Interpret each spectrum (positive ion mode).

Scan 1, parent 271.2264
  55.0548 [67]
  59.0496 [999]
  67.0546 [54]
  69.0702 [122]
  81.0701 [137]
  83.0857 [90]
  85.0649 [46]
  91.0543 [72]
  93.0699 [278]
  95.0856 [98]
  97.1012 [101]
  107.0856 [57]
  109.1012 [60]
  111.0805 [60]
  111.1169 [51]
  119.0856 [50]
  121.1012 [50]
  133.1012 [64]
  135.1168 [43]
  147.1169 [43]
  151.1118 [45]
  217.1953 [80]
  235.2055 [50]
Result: Ion C16H31O3+, likely [M+H]+ of C16H30O3; structure open. tR 3.2 min.
Assigned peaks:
- 235.2055 = C16H27O+ (2 H2O lost)
- 217.1953 = C16H25+ (3 H2O lost)
- 147.1169 = C11H15+
- 135.1168 = C10H15+
- 133.1012 = C10H13+
- 119.0856 = C9H11+
- 111.1169 = C8H15+
- 111.0805 = C7H11O+
- 109.1012 = C8H13+
- 107.0856 = C8H11+
- 97.1012 = C7H13+
- 95.0856 = C7H11+
- 93.0699 = C7H9+
- 91.0543 = C7H7+
- 85.0649 = C5H9O+
- 83.0857 = C6H11+
- 81.0701 = C6H9+
- 69.0702 = C5H9+
- 67.0546 = C5H7+
- 59.0496 = C3H7O+
- 55.0548 = C4H7+

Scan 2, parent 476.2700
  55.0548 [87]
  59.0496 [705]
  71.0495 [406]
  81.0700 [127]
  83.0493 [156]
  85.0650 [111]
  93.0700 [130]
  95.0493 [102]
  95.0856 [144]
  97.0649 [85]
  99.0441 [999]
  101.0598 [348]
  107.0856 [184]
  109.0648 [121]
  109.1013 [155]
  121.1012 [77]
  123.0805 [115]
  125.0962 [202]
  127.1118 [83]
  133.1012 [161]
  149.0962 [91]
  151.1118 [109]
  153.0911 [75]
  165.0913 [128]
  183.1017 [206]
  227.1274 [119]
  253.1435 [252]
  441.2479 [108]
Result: Small ions: 133.1012 C10H13+, 109.1013 C8H13+, 107.0856 C8H11+, 95.0856 C7H11+, 93.0700 C7H9+, 83.0493 C5H7O+, 81.0700 C6H9+, 71.0495 C4H7O+, 59.0496 C3H7O+, 55.0548 C4H7+. Tentative formulas, best first: C19H42NO12+ (100% of fragment height). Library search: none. tR 3.4 min.

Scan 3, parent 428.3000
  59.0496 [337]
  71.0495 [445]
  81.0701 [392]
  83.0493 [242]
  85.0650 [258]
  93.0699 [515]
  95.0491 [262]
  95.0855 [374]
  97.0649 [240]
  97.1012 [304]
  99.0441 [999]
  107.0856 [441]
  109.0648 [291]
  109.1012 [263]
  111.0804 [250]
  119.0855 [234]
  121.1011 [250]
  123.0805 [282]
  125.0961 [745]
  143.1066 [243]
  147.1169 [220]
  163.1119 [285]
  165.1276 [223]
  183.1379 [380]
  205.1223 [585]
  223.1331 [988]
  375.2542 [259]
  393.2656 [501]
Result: Ion C23H42NO6+, likely [M+NH4]+ of C23H38O6; structure open. tR 3.5 min.
Assigned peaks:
- 393.2656 = C23H37O5+ (H2O + NH3 lost)
- 375.2542 = C23H35O4+ (2 H2O + NH3 lost)
- 223.1331 = C13H19O3+
- 205.1223 = C13H17O2+
- 183.1379 = C11H19O2+
- 165.1276 = C11H17O+
- 163.1119 = C11H15O+
- 147.1169 = C11H15+
- 143.1066 = C8H15O2+
- 119.0855 = C9H11+
- 111.0804 = C7H11O+
- 109.1012 = C8H13+
- 109.0648 = C7H9O+
- 107.0856 = C8H11+
- 99.0441 = C5H7O2+
- 97.1012 = C7H13+
- 97.0649 = C6H9O+
- 95.0855 = C7H11+
- 95.0491 = C6H7O+
- 93.0699 = C7H9+
- 85.0650 = C5H9O+
- 83.0493 = C5H7O+
- 81.0701 = C6H9+
- 71.0495 = C4H7O+
- 59.0496 = C3H7O+

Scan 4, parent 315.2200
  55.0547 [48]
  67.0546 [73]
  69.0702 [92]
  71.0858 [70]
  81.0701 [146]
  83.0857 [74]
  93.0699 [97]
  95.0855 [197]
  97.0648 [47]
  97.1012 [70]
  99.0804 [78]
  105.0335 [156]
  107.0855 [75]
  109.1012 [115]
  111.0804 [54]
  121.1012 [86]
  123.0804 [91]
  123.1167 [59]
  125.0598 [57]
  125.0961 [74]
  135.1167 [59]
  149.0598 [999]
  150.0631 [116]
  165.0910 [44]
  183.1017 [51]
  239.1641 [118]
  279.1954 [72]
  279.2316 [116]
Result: Small ions: 135.1167 C10H15+, 123.1167 C9H15+, 109.1012 C8H13+, 107.0855 C8H11+, 97.1012 C7H13+, 95.0855 C7H11+, 93.0699 C7H9+, 83.0857 C6H11+, 81.0701 C6H9+, 71.0858 C5H11+, 69.0702 C5H9+, 67.0546 C5H7+. No confident formula. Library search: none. tR 3.5 min.

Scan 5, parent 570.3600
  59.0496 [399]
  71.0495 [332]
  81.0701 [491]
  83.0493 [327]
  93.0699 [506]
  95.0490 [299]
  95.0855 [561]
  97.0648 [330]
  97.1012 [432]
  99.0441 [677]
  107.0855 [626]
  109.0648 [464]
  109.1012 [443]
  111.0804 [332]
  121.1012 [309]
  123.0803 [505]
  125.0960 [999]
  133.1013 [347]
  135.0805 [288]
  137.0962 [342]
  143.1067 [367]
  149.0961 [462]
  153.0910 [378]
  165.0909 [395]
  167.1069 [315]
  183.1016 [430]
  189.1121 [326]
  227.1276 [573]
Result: Small ions: 133.1013 C10H13+, 109.1012 C8H13+, 107.0855 C8H11+, 97.1012 C7H13+, 95.0855 C7H11+, 93.0699 C7H9+, 81.0701 C6H9+, 71.0495 C4H7O+, 59.0496 C3H7O+. Tentative formulas, best first: C37H48NO4+ (100% of fragment height). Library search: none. tR 3.6 min.

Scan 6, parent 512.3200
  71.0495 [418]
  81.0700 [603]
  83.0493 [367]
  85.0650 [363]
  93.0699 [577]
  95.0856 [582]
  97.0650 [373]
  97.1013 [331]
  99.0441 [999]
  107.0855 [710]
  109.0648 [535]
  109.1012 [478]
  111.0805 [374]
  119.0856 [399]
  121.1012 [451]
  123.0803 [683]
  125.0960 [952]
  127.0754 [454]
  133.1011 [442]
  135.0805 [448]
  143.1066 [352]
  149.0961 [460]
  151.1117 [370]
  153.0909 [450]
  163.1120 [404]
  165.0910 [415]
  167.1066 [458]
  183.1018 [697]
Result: Small ions: 133.1011 C10H13+, 119.0856 C9H11+, 109.1012 C8H13+, 107.0855 C8H11+, 97.1013 C7H13+, 97.0650 C6H9O+, 95.0856 C7H11+, 93.0699 C7H9+, 85.0650 C5H9O+, 81.0700 C6H9+, 71.0495 C4H7O+. Tentative formulas, best first: C27H46NO8+ (100% of fragment height). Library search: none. tR 3.7 min.

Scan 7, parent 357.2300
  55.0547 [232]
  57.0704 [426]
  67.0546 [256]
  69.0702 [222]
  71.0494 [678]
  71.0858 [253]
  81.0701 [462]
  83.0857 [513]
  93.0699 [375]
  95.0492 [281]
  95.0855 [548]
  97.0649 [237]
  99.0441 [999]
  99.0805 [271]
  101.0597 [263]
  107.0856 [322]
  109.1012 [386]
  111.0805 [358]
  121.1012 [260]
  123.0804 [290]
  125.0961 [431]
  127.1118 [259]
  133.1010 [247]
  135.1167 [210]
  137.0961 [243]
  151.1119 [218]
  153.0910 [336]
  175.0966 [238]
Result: Small ions: 135.1167 C10H15+, 133.1010 C10H13+, 109.1012 C8H13+, 107.0856 C8H11+, 95.0855 C7H11+, 93.0699 C7H9+, 83.0857 C6H11+, 81.0701 C6H9+, 71.0858 C5H11+, 71.0494 C4H7O+, 69.0702 C5H9+, 67.0546 C5H7+, 57.0704 C4H9+, 55.0547 C4H7+. No confident formula. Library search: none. tR 3.8 min.

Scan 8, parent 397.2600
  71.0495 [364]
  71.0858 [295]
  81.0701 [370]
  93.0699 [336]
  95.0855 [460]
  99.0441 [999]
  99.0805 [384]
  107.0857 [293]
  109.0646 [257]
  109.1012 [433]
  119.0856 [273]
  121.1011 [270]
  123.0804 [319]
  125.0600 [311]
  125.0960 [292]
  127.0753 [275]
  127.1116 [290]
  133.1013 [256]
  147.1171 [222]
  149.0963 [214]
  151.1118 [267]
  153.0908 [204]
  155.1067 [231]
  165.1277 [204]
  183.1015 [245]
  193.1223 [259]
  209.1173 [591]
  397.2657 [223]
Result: Tentative composition C22H37O6+. Another ion of the same compound would help confirm this. tR 3.8 min.
Assigned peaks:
- 209.1173 = C12H17O3+
- 193.1223 = C12H17O2+
- 183.1015 = C10H15O3+
- 165.1277 = C11H17O+
- 155.1067 = C9H15O2+
- 153.0908 = C9H13O2+
- 151.1118 = C10H15O+
- 149.0963 = C10H13O+
- 147.1171 = C11H15+
- 133.1013 = C10H13+
- 127.1116 = C8H15O+
- 127.0753 = C7H11O2+
- 125.0600 = C7H9O2+
- 119.0856 = C9H11+
- 109.1012 = C8H13+
- 109.0646 = C7H9O+
- 107.0857 = C8H11+
- 99.0805 = C6H11O+
- 99.0441 = C5H7O2+
- 95.0855 = C7H11+
- 93.0699 = C7H9+
- 81.0701 = C6H9+
- 71.0858 = C5H11+
- 71.0495 = C4H7O+

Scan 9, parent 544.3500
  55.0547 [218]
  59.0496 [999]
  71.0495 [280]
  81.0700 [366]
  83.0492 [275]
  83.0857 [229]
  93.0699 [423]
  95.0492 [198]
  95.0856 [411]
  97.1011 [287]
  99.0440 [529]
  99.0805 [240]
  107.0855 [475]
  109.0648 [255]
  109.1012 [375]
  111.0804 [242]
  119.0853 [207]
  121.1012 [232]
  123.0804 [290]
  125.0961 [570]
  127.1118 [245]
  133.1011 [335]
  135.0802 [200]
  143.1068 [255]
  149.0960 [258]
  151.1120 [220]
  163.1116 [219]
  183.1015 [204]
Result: Ion C28H50NO9+, likely [M+NH4]+ of C28H46O9; structure open. tR 3.8 min.
Assigned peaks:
- 183.1015 = C10H15O3+
- 163.1116 = C11H15O+
- 151.1120 = C10H15O+
- 149.0960 = C10H13O+
- 143.1068 = C8H15O2+
- 135.0802 = C9H11O+
- 133.1011 = C10H13+
- 127.1118 = C8H15O+
- 119.0853 = C9H11+
- 111.0804 = C7H11O+
- 109.1012 = C8H13+
- 109.0648 = C7H9O+
- 107.0855 = C8H11+
- 99.0805 = C6H11O+
- 99.0440 = C5H7O2+
- 97.1011 = C7H13+
- 95.0856 = C7H11+
- 95.0492 = C6H7O+
- 93.0699 = C7H9+
- 83.0857 = C6H11+
- 83.0492 = C5H7O+
- 81.0700 = C6H9+
- 71.0495 = C4H7O+
- 59.0496 = C3H7O+
- 55.0547 = C4H7+

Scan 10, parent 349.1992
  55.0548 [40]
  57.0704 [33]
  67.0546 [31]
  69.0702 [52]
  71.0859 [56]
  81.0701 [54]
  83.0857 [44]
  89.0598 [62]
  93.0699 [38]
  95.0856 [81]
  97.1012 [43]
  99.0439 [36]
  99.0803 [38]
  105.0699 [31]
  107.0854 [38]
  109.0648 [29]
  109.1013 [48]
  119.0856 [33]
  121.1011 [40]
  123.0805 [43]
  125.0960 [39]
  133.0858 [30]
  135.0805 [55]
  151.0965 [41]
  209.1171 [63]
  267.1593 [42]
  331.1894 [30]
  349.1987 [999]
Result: Composition C20H29O5+; not identified further. A better scan would help confirm this. tR 3.9 min.
Assigned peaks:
- 349.1987 = precursor
- 331.1894 = C20H27O4+ (H2O lost)
- 267.1593 = C15H23O4+ (C5H6O lost)
- 209.1171 = C12H17O3+
- 151.0965 = C6H15O4+
- 135.0805 = C9H11O+
- 119.0856 = C9H11+
- 109.1013 = C8H13+
- 109.0648 = C7H9O+
- 107.0854 = C8H11+
- 105.0699 = C8H9+
- 99.0803 = C6H11O+
- 99.0439 = C5H7O2+
- 97.1012 = C7H13+
- 95.0856 = C7H11+
- 93.0699 = C7H9+
- 83.0857 = C6H11+
- 81.0701 = C6H9+
- 71.0859 = C5H11+
- 69.0702 = C5H9+
- 67.0546 = C5H7+
- 57.0704 = C4H9+
- 55.0548 = C4H7+

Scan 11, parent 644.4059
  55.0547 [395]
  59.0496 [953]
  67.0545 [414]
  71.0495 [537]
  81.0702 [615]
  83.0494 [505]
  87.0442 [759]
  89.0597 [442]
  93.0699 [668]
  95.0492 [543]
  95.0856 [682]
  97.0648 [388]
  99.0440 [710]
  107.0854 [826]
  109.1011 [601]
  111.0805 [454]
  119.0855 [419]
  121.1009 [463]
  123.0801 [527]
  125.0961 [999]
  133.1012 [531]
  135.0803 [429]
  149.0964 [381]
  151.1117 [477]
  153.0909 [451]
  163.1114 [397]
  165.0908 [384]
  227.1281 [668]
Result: Small ions: 149.0964 C10H13O+, 133.1012 C10H13+, 119.0855 C9H11+, 109.1011 C8H13+, 107.0854 C8H11+, 95.0856 C7H11+, 93.0699 C7H9+, 89.0597 C4H9O2+, 87.0442 C4H7O2+, 83.0494 C5H7O+, 81.0702 C6H9+, 71.0495 C4H7O+, 67.0545 C5H7+, 59.0496 C3H7O+, 55.0547 C4H7+. Often a marker: 89.0597 (polyethylene glycol unit); isomers are possible. No confident formula. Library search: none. tR 4.0 min.

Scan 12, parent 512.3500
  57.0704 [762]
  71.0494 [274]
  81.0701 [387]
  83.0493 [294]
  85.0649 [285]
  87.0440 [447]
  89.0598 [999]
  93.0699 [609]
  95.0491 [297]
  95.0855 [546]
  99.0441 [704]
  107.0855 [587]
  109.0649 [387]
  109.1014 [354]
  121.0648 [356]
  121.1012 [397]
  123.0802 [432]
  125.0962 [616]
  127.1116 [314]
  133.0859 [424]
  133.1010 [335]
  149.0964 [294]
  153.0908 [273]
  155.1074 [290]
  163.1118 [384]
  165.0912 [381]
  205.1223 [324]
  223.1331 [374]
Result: Small ions: 155.1074 C9H15O2+, 149.0964 C10H13O+, 133.1010 C10H13+, 109.1014 C8H13+, 107.0855 C8H11+, 95.0855 C7H11+, 93.0699 C7H9+, 89.0598 C4H9O2+, 87.0440 C4H7O2+, 81.0701 C6H9+, 71.0494 C4H7O+, 57.0704 C4H9+. Often a marker: 89.0598 (polyethylene glycol unit); isomers are possible. No confident formula. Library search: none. tR 4.0 min.

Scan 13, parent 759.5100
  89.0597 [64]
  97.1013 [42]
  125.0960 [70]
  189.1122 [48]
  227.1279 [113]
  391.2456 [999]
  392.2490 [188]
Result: Small ions: 89.0597 C4H9O2+. Tentative formulas, best first: C37H75O15+ (100% of fragment height). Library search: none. tR 4.1 min.

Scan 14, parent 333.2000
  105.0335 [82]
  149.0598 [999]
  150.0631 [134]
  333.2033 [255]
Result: Tentative formulas, best first: C15H29N2O6+ (100% of fragment height). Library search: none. tR 4.1 min.

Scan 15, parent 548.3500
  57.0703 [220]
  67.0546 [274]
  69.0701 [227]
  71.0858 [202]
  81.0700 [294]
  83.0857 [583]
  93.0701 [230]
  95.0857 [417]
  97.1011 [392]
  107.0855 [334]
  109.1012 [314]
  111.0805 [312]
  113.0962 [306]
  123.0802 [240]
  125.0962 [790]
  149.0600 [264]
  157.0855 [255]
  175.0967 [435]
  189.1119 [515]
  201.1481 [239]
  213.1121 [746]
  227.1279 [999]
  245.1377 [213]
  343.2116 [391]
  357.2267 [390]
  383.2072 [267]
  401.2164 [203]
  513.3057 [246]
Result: Small ions: 109.1012 C8H13+, 107.0855 C8H11+, 97.1011 C7H13+, 95.0857 C7H11+, 93.0701 C7H9+, 83.0857 C6H11+, 81.0700 C6H9+, 71.0858 C5H11+, 69.0701 C5H9+, 67.0546 C5H7+, 57.0703 C4H9+. No confident formula. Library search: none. tR 4.1 min.

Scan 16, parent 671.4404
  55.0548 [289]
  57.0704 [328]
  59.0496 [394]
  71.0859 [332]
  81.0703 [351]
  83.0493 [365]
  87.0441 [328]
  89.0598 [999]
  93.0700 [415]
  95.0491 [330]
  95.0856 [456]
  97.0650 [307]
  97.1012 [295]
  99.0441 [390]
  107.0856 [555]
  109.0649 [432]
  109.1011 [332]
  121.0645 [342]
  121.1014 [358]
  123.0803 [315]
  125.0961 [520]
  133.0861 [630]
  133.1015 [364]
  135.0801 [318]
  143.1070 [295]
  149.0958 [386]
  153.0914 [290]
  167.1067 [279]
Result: Small ions: 143.1070 C8H15O2+, 133.1015 C10H13+, 109.1011 C8H13+, 107.0856 C8H11+, 97.1012 C7H13+, 97.0650 C6H9O+, 95.0856 C7H11+, 93.0700 C7H9+, 89.0598 C4H9O2+, 87.0441 C4H7O2+, 81.0703 C6H9+, 71.0859 C5H11+, 59.0496 C3H7O+, 57.0704 C4H9+, 55.0548 C4H7+. Often a marker: 89.0598 (polyethylene glycol unit); isomers are possible. No confident formula. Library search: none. tR 4.1 min.

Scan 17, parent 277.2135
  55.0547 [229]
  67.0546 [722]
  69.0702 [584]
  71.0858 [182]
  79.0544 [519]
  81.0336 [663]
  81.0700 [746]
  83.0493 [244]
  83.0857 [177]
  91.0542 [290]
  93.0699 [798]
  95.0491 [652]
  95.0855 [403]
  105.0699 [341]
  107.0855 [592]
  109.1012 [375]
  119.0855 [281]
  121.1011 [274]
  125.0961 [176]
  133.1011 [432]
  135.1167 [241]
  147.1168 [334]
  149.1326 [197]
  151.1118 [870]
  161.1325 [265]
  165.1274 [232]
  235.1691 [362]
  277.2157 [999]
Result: Small ions: 109.1012 C8H13+, 95.0855 C7H11+, 83.0857 C6H11+, 81.0700 C6H9+, 71.0858 C5H11+, 69.0702 C5H9+, 67.0546 C5H7+, 55.0547 C4H7+. No confident formula. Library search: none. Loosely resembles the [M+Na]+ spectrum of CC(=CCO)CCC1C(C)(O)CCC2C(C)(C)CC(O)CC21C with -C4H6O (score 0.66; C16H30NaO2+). tR 4.3 min.

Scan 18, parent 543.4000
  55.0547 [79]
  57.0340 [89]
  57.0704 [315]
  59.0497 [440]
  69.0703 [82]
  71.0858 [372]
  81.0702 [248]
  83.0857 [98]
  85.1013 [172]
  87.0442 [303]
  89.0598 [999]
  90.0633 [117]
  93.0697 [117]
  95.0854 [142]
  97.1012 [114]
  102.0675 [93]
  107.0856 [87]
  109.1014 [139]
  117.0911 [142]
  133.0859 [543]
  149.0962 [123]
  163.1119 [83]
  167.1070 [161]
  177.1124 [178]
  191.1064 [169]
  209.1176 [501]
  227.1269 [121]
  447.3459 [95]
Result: Small ions: 109.1014 C8H13+, 107.0856 C8H11+, 97.1012 C7H13+, 95.0854 C7H11+, 93.0697 C7H9+, 89.0598 C4H9O2+, 87.0442 C4H7O2+, 85.1013 C6H13+, 83.0857 C6H11+, 81.0702 C6H9+, 71.0858 C5H11+, 69.0703 C5H9+, 59.0497 C3H7O+, 57.0704 C4H9+, 57.0340 C3H5O+, 55.0547 C4H7+. Often a marker: 89.0598 (polyethylene glycol unit); isomers are possible. Tentative formulas, best first: C29H55N2O7+ (97% of fragment height). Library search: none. tR 4.9 min.

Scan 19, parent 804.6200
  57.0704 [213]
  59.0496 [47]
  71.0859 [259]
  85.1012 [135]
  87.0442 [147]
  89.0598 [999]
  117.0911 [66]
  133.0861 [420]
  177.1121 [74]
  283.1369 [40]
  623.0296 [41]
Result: Small ions: 89.0598 C4H9O2+, 87.0442 C4H7O2+, 85.1012 C6H13+, 71.0859 C5H11+, 57.0704 C4H9+. Often a marker: 89.0598 (polyethylene glycol unit); isomers are possible. No confident formula. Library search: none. tR 4.9 min.

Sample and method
Organism: Homo sapiens
Instrument: Q Exactive
Material: arm skin swab
Extract: ethanol-water (9:1)
Method: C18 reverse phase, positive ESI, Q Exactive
Time: day 5
